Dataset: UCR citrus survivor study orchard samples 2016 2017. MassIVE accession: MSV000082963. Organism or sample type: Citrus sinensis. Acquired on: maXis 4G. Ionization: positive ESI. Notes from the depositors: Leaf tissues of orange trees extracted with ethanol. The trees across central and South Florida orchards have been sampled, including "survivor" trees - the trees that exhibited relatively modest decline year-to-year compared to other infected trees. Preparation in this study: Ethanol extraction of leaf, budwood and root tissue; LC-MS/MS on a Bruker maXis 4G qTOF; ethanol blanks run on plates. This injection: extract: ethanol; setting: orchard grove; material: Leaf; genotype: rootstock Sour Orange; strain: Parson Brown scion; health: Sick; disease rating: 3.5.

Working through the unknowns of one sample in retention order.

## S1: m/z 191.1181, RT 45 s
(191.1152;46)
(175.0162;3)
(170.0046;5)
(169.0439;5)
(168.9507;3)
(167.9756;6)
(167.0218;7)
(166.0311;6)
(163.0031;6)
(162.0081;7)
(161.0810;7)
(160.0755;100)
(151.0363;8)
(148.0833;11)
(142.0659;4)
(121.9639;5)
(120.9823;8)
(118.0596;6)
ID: [M+H]+ of C11H14N2O, probably N-Methylserotonin, CNCCc1c[nH]c2ccc(O)cc12. Class: Indoles and derivatives. A better scan would help confirm this. Confidence 0.71.
Fragment ions: 191.1152 C11H15N2O+ precursor; 160.0755 C10H10NO+ loss of CH5N
Chance of each structure for C11H14N2O [M+H]+: N-Methylserotonin, CNCCc1c[nH]c2ccc(O)cc12 0.71; something else 0.29

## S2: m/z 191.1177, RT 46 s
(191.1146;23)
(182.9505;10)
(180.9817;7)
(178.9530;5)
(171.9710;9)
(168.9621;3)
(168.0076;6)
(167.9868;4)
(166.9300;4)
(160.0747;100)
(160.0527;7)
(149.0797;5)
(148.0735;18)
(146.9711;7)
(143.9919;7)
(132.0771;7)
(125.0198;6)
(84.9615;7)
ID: [M+H]+ of C11H14N2O, probably N-Methylserotonin, CNCCc1c[nH]c2ccc(O)cc12. A better scan would help confirm this. Confidence 0.73.
Fragment ions: 160.0747 C10H10NO+ loss of CH5N
Chance of each structure for C11H14N2O [M+H]+: N-Methylserotonin, CNCCc1c[nH]c2ccc(O)cc12 0.73; something else 0.27

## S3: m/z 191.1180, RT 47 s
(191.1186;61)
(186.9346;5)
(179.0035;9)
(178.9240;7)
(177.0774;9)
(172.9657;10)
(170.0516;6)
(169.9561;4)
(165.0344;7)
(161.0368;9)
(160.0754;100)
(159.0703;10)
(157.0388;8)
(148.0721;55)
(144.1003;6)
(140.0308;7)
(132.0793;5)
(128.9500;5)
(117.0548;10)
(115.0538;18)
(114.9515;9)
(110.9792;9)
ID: Likely formula C11H14N2O ([M+H]+, ion C11H15N2O+). A better scan would help confirm this. Confidence 0.91.
Fragment ions: 191.1186 C11H15N2O+ precursor; 160.0754 C10H10NO+ loss of CH5N; 115.0538 C9H7+ loss of C2H8N2O
Chance of each structure for C11H14N2O [M+H]+: N-Methylserotonin, CNCCc1c[nH]c2ccc(O)cc12 0.22; Norpsilocin, CNCCc1c[nH]c2cccc(O)c12 0.06; alline, CN1CCC2(O)c3ccccc3NC12 0.04; something else 0.68

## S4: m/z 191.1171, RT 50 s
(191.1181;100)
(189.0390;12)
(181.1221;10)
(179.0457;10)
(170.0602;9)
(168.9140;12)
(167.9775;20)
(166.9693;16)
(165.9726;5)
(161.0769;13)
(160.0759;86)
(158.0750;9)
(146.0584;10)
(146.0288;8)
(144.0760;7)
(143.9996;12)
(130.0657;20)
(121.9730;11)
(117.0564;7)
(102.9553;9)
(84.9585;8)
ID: Composition C11H15N2O+; not identified further. A better scan would help confirm this.

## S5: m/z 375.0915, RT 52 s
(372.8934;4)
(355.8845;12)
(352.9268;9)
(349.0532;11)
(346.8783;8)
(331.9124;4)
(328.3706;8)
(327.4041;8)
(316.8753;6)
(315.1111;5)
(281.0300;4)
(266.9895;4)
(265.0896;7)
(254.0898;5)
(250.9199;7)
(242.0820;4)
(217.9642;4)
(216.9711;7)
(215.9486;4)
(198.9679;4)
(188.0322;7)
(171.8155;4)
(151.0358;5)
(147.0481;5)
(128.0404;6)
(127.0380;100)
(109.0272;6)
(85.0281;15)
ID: Likely formula C15H18O11 ([M+H]+, ion C15H19O11+). A better scan would help confirm this. Confidence 0.71.
Fragment ions: 127.0380 C6H7O3+; 109.0272 C6H5O2+; 85.0281 C4H5O2+

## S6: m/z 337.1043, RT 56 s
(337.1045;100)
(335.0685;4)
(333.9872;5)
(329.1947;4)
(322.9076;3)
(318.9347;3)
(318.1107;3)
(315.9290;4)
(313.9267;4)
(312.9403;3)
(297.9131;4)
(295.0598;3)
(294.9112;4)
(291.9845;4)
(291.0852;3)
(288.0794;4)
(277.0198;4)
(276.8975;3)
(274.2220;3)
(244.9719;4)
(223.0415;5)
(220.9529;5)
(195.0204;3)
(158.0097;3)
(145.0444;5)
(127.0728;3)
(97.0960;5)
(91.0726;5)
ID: Ion formula probably C18H18NaO5+. A better scan would help confirm this.

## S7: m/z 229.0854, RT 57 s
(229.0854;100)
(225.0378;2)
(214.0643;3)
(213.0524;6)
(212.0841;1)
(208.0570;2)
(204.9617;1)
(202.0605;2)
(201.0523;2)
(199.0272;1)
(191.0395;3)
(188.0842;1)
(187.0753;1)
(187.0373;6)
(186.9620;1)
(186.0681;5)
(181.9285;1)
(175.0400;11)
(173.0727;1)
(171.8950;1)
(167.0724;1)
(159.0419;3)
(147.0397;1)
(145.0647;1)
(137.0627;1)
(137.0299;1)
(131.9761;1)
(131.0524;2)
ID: Composition C14H13O3+; not identified further.

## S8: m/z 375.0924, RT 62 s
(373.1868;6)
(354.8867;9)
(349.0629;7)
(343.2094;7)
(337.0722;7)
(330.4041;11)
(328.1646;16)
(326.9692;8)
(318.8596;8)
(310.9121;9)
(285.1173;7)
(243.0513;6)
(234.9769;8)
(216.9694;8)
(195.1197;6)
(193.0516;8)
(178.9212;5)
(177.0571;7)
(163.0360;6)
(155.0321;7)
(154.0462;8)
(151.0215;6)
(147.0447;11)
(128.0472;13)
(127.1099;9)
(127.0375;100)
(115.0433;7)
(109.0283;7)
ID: Composition C15H19O11+; not identified further. A better scan would help confirm this.

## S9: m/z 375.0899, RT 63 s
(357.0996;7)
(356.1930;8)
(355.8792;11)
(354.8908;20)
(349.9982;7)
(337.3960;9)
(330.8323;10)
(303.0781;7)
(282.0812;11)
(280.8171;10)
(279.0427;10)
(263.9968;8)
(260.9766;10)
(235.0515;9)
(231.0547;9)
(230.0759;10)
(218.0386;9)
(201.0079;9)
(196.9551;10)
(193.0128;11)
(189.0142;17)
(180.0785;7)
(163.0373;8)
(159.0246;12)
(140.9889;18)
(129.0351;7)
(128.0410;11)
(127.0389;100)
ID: Ion formula probably C15H19O11+. A better scan would help confirm this. Some main peaks are unassigned, so the spectrum may be mixed.

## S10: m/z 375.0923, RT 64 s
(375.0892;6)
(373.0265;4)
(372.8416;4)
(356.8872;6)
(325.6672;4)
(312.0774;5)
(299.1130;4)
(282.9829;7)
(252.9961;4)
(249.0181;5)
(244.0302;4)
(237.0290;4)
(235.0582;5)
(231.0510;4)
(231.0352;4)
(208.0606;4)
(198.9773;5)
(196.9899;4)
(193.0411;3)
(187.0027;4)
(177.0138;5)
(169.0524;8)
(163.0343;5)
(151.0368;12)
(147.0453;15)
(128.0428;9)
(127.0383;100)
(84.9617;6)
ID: Likely formula C15H18O11 ([M+H]+, ion C15H19O11+). A better scan would help confirm this. Confidence 0.74.
Fragment ions: 375.0892 C15H19O11+ precursor; 127.0383 C6H7O3+

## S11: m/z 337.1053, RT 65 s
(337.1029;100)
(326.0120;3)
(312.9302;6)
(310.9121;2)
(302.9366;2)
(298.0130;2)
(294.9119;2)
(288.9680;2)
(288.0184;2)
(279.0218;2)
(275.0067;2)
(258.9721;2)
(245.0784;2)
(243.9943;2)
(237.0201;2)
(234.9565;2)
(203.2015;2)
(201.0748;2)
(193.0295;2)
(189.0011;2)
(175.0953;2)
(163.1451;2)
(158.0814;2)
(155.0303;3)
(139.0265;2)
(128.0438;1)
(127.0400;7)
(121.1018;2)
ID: Ion formula probably C18H18NaO5+. A better scan would help confirm this.

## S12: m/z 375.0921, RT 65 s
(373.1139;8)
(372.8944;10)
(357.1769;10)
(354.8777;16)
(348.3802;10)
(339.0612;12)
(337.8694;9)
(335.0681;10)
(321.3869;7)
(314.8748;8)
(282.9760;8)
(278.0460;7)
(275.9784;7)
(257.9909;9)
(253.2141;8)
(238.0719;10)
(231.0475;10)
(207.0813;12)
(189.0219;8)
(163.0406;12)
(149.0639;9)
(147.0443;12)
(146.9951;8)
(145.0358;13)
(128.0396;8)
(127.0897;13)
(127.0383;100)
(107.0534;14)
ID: Composition C15H19O11+; not identified further. A better scan would help confirm this. Some main peaks are unassigned, so the spectrum may be mixed.

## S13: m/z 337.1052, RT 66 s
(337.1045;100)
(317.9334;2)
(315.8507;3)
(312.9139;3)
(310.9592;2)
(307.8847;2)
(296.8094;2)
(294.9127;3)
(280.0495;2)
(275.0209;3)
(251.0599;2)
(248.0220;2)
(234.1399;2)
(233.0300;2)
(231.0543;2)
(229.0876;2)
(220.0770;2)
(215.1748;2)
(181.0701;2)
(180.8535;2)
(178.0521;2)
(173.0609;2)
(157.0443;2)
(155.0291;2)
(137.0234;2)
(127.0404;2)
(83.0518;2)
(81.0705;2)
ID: Ion formula probably C18H18NaO5+. A better scan would help confirm this.

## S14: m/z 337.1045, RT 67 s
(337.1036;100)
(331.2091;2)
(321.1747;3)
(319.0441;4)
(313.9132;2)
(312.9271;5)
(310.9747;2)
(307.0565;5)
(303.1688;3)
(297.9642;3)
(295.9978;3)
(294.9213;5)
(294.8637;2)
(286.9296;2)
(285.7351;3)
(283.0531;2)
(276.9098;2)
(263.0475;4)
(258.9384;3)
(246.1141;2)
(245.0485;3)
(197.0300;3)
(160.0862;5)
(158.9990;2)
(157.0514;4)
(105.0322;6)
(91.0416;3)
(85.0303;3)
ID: Ion formula probably C18H18NaO5+. A better scan would help confirm this.

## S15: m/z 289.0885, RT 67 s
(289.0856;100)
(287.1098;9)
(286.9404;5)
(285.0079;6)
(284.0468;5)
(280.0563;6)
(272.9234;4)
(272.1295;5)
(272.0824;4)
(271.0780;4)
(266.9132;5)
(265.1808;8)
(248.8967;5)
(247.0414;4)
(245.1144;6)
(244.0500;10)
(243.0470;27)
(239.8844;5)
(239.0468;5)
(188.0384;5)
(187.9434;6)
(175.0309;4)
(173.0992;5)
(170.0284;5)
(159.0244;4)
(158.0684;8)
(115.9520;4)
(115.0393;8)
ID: Precursor loses H2O to 271.0780, C3H6 to 247.0414, C2H6O to 243.0470.

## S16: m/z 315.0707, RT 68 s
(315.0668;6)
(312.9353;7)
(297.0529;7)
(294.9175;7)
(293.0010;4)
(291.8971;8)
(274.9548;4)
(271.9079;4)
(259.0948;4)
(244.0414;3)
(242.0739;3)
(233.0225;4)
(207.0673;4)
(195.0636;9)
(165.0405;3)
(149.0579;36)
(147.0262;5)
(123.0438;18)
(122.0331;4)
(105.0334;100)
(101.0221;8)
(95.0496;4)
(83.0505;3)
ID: Ion formula probably C14H11N4O5+. A better scan would help confirm this. Confidence 0.72.
Fragment ions: 149.0579 C7H7N3O+•; 123.0438 C7H7O2+; 105.0334 C7H5O+; 95.0496 C6H7O+

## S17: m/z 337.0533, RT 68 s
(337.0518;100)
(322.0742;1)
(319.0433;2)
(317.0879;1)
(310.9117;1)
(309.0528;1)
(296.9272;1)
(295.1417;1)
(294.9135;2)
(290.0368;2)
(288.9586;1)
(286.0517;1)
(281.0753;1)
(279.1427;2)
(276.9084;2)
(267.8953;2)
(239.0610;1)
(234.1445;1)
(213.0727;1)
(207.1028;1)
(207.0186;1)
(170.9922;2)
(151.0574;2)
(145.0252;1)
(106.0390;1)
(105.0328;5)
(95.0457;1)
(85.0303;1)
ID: Ion formula probably C14H10N4NaO5+. This ion alone may not settle the call.

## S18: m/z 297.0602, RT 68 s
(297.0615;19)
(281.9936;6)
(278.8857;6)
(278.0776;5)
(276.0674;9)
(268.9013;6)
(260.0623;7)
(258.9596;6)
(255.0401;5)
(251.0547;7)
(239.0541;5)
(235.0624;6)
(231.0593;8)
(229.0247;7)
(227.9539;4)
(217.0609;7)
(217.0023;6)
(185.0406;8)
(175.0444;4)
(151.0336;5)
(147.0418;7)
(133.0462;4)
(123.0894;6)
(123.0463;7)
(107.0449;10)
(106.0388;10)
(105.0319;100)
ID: Ion formula probably C13H13O8+. A better scan would help confirm this. Some main peaks are unassigned, so the spectrum may be mixed.

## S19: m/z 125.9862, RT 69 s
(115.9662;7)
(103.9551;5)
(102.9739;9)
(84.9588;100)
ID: Likely inorganic or metal-containing ion. Confidence 0.65.
